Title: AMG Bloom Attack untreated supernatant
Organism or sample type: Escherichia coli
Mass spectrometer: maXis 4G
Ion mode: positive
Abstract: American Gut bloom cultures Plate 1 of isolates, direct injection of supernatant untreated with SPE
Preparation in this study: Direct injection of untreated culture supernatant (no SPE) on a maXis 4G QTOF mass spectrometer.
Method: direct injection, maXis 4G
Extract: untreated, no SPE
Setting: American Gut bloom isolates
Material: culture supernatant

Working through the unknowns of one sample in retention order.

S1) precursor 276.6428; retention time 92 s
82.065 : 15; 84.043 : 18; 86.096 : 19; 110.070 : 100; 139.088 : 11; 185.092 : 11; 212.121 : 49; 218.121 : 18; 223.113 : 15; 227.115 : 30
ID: Not annotated.

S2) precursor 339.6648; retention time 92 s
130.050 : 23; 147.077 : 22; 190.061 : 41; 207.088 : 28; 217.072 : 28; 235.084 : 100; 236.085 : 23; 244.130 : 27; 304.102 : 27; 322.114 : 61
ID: Small ions: 130.050 C5H8NO3+.

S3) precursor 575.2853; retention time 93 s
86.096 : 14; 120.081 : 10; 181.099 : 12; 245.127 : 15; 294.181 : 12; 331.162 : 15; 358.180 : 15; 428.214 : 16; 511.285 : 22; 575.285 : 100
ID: Ion formula C27H39N6O8+; adduct and structure open. Likely class: Polypeptides. A better scan would help confirm this. Confidence 0.96.
Assigned peaks: 86.096 = C5H12N+; 120.081 = C8H10N+; 294.181 = C15H24N3O3+; 331.162 = C13H23N4O6+; 358.180 = C24H24NO2+; 428.214 = C18H30N5O7+; 575.285 = precursor

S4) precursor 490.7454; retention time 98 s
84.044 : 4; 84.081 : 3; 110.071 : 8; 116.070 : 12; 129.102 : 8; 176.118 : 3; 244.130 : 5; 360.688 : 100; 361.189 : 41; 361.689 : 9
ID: Small ions: 116.070 C5H10NO2+, 110.071 C5H8N3+.

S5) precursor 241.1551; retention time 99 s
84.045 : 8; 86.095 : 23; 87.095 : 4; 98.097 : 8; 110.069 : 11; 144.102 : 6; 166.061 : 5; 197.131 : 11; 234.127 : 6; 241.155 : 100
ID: Tentative composition C12H21N2O3+.

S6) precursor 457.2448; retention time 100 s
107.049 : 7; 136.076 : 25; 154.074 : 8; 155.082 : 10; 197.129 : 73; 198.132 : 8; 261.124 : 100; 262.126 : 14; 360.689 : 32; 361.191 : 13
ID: Tentatively Mabetailiamide, CC(C)C1NC(=O)C2CCCN2C(=O)C(Cc2ccc(O)cc2)NC(=O)C2CCCN2C1=O or a related isomer (C24H32N4O5, [M+H]+). Likely class: Carboxylic acids and derivatives. Confidence 0.55.
Assigned peaks: 107.049 = C7H7O+; 136.076 = C8H10NO+; 155.082 = C7H11N2O2+; 197.129 = C10H17N2O2+; 261.124 = C14H17N2O3+; 361.191 = C23H25N2O2+ loss of CH8N2O3
Ranked candidates for C24H32N4O5 [M+H]+: 55% Mabetailiamide, CC(C)C1NC(=O)C2CCCN2C(=O)C(Cc2ccc(O)cc2)NC(=O)C2CCCN2C1=O; 45% something else

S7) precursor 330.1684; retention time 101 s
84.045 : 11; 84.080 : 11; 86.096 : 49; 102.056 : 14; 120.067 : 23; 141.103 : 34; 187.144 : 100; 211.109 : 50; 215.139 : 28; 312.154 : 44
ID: Tentative composition C14H24N3O6+. A better scan would help confirm this. Confidence 0.61.
Assigned peaks: 84.045 = C4H6NO+; 84.080 = C5H10N+; 86.096 = C5H12N+; 141.103 = C7H13N2O+; 187.144 = C9H19N2O2+; 211.109 = C10H15N2O3+; 215.139 = C10H19N2O3+; 312.154 = C14H22N3O5+ loss of H2O

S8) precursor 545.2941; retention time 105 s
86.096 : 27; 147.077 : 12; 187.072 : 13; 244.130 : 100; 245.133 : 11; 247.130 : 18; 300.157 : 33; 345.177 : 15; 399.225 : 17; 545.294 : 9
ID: C23H41N6O9+; most likely C23H40N6O9 as [M+H]+. No structure assigned. A better scan would help confirm this. Confidence 0.91.
Assigned peaks: 86.096 = C5H12N+; 147.077 = C5H11N2O3+; 244.130 = C10H18N3O4+; 345.177 = C14H25N4O6+; 545.294 = precursor

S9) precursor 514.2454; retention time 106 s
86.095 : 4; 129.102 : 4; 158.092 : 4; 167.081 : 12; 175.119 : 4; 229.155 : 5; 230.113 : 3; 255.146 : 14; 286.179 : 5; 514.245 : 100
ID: C21H36N7O6S+; most likely C21H35N7O6S as [M+H]+. No structure assigned. A better scan would help confirm this. Confidence 0.77.
Assigned peaks: 129.102 = C6H13N2O+; 158.092 = C6H12N3O2+; 167.081 = C8H11N2O2+; 175.119 = C6H15N4O2+; 229.155 = C11H21N2O3+; 255.146 = C11H19N4O3+; 514.245 = precursor

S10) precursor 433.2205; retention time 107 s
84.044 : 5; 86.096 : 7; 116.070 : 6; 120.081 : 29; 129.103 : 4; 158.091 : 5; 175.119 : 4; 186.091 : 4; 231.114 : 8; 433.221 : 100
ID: C20H29N6O5+; most likely C20H28N6O5 as [M+H]+. No structure assigned. Confidence 0.88.
Assigned peaks: 84.044 = C4H6NO+; 86.096 = C5H12N+; 116.070 = C5H10NO2+; 120.081 = C8H10N+; 129.103 = C6H13N2O+; 175.119 = C6H15N4O2+; 186.091 = C12H12NO+; 231.114 = C13H15N2O2+
Ranked candidates: 50% PyroGlu-Phe-Arg, NC(N)=NCCCC(NC(=O)C(Cc1ccccc1)NC(=O)C1CCC(=O)N1)C(=O)O as [M+H]+; 7% Glu-Phe-Arg, NC(N)=NCCCC(NC(=O)C(Cc1ccccc1)NC(=O)C(N)CCC(=O)O)C(=O)O as [M+H-H2O]+; 43% something else

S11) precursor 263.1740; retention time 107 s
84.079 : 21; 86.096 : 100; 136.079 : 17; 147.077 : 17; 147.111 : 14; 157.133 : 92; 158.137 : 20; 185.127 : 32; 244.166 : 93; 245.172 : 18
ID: Neutral losses: C6H6 to 185.127. Small ions: 86.096 C5H12N+. Commonly read as 86.096 (leucine or isoleucine immonium), though other structures fit.

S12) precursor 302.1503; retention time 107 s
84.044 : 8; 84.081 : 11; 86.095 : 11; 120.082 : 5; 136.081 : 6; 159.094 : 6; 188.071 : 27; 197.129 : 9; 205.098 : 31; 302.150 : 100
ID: Tentatively prolyltryptophan, O=C(O)C(Cc1c[nH]c2ccccc12)NC(=O)C1CCCN1 or a related isomer (C16H19N3O3, [M+H]+). Confidence 0.65.
Assigned peaks: 84.044 = C4H6NO+; 84.081 = C5H10N+; 86.095 = C5H12N+; 188.071 = C11H10NO2+; 197.129 = C10H17N2O2+; 205.098 = C11H13N2O2+ loss of C5H7NO; 302.150 = precursor
Ranked candidates for C16H19N3O3 [M+H]+: 65% prolyltryptophan, O=C(O)C(Cc1c[nH]c2ccccc12)NC(=O)C1CCCN1; 35% something else

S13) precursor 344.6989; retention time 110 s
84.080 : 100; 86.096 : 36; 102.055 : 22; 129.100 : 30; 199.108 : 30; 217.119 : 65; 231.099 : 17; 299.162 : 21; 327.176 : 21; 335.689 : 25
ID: Small ions: 102.055 C4H8NO2+, 86.096 C5H12N+, 84.080 C5H10N+. Commonly read as 86.096 (leucine or isoleucine immonium), 84.080 (lysine or pipecolate immonium), though other structures fit.

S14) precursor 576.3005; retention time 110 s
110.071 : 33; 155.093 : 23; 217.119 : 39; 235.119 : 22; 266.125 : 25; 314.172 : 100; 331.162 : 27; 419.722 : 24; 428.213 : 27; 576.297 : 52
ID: Unassigned.

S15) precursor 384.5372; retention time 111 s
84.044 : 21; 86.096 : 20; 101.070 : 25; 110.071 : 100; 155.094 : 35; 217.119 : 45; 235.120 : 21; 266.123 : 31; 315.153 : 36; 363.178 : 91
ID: Small ions: 110.071 C5H8N3+, 101.070 C4H9N2O+, 86.096 C5H12N+, 84.044 C4H6NO+. Commonly read as 110.071 (histidine immonium), 86.096 (leucine or isoleucine immonium), 84.044 (glutamate or glutamine fragment), though other structures fit.
